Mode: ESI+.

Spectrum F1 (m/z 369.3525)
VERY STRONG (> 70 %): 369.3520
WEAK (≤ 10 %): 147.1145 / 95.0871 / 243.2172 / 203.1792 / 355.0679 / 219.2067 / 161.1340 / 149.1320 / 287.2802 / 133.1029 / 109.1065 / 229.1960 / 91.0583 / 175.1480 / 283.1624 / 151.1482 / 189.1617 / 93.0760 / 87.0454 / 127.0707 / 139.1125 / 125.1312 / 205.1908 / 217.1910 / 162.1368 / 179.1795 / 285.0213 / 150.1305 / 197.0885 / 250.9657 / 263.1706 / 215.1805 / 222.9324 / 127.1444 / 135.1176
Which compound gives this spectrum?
Tentative composition C27H45+. Observed at 9.6 min.

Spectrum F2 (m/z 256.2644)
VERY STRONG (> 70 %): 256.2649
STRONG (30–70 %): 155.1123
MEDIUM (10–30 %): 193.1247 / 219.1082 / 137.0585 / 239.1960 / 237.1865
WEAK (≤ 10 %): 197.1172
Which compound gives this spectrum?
Tentative composition C16H34NO+. A better scan would help confirm this. Observed at 9.8 min.

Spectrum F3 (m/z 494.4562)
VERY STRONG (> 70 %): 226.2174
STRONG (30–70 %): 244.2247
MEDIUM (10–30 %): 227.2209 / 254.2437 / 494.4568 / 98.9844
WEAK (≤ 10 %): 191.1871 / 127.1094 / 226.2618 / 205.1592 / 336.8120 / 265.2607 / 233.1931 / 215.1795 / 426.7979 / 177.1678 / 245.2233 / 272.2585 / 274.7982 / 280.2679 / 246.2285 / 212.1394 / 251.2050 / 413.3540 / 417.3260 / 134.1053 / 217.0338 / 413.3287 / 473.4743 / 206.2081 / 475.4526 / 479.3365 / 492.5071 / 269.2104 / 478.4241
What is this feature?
Tentative composition C31H60NO3+. Observed at 9.5 min.
Peaks: 205.1592 C14H21O+ | 215.1795 C16H23+ | 226.2174 C14H28NO+ | 244.2247 C14H30NO2+ | 272.2585 C16H34NO2+ | 494.4568 C31H60NO3+ (precursor)

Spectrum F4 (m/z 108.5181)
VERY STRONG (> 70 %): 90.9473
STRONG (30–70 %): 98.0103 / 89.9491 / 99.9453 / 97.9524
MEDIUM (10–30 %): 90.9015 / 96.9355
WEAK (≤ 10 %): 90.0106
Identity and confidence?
Likely inorganic or metal-containing ion. Observed at 10.0 min.

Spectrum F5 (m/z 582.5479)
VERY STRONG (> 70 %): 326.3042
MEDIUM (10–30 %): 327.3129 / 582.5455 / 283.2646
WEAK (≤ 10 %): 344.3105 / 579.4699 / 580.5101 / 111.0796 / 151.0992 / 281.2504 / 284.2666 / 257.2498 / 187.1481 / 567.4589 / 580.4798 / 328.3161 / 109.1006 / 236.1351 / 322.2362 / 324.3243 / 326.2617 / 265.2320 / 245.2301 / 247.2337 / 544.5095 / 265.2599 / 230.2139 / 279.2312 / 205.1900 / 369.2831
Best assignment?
Tentative composition C36H72NO4+. A better scan would help confirm this. Observed at 9.7 min.
Peaks: 111.0796 C7H11O+ | 187.1481 C14H19+ | 283.2646 C18H35O2+ | 326.3042 C20H40NO2+ | 582.5455 C36H72NO4+ (precursor)

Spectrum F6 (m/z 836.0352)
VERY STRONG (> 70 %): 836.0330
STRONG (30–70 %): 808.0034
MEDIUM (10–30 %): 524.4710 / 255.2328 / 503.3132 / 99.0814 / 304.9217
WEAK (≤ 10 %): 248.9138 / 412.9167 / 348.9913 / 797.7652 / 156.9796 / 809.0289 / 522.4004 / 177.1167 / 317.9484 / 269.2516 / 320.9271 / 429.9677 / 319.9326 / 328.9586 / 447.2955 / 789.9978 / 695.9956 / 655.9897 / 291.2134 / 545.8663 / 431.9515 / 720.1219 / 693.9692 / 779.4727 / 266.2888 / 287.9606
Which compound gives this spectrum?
Losses from the precursor: HCN to 809.0289, C2H4 to 808.0034. By mass alone: 99.0814 C6H11O+. Observed at 9.8 min.

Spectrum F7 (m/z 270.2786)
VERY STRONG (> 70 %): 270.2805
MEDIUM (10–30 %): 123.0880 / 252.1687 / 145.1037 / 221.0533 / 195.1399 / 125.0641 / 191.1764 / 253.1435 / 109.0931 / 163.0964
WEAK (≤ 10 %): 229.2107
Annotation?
Tentative composition C17H36NO+. A better scan would help confirm this. Some main peaks are unassigned, so the spectrum may be mixed. Observed at 9.9 min.

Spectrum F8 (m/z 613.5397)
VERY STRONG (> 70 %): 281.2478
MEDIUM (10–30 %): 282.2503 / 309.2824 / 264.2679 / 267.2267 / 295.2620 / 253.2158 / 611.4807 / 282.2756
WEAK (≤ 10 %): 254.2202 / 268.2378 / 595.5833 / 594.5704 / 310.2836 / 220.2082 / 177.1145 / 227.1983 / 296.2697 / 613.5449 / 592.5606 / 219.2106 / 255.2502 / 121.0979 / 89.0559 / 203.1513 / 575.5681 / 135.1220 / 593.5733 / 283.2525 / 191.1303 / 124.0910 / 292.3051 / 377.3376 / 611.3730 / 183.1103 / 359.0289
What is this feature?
Tentative composition C37H73O6+. A better scan would help confirm this. Observed at 9.6 min.
Peaks: 219.2106 C16H27+ | 227.1983 C14H27O2+ | 253.2158 C16H29O2+ | 281.2478 C18H33O2+ | 295.2620 C19H35O2+ | 613.5449 C37H73O6+ (precursor)

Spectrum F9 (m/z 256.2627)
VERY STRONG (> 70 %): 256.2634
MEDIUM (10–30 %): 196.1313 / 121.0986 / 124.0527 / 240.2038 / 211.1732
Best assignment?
Tentative composition C16H34NO+. Observed at 9.5 min.

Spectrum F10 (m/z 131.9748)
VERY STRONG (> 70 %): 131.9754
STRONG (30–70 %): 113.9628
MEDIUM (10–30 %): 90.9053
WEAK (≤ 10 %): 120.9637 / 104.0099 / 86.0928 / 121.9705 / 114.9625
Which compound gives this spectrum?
Likely inorganic or metal-containing ion. Observed at 10.0 min.

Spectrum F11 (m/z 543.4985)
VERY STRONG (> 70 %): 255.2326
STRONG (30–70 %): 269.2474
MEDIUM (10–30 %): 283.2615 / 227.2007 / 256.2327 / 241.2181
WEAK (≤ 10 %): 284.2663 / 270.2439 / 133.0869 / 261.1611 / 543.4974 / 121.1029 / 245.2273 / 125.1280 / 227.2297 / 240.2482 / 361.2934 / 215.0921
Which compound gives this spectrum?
Ranked ion formulas (unconfirmed): C33H67O5+ 0.79. The first would be C33H66O5 as [M+H]+. Under C33H67O5+: peaks explained: 283.2615 C18H35O2+, 269.2474 C17H33O2+, 255.2326 C16H31O2+, 227.2007 C14H27O2+. Observed at 9.6 min.

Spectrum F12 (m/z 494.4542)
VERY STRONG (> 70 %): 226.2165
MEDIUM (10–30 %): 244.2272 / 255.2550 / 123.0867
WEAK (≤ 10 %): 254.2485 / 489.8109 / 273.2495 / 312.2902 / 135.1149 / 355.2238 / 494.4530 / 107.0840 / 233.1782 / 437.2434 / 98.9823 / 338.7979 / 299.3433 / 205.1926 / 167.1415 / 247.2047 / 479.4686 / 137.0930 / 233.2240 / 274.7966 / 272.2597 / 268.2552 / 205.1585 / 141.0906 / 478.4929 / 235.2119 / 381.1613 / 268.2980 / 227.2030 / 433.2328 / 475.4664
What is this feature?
Tentative composition C31H60NO3+. A better scan would help confirm this. Observed at 9.5 min.
Peaks: 141.0906 C8H13O2+ | 167.1415 C11H19O+ | 205.1585 C14H21O+ | 226.2165 C14H28NO+ | 244.2272 C14H30NO2+ | 247.2047 C17H27O+ | 254.2485 C16H32NO+ | 272.2597 C16H34NO2+ | 312.2902 C19H38NO2+ (loss of C12H22O) | 494.4530 C31H60NO3+ (precursor)

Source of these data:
Species: Homo sapiens
Mass spectrometer: maXis
Preparation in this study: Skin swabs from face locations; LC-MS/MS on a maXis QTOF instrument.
Treatment: Colgate facial cleanser
Material: facial skin swab
Time: day 1, 4 hours after first use
Data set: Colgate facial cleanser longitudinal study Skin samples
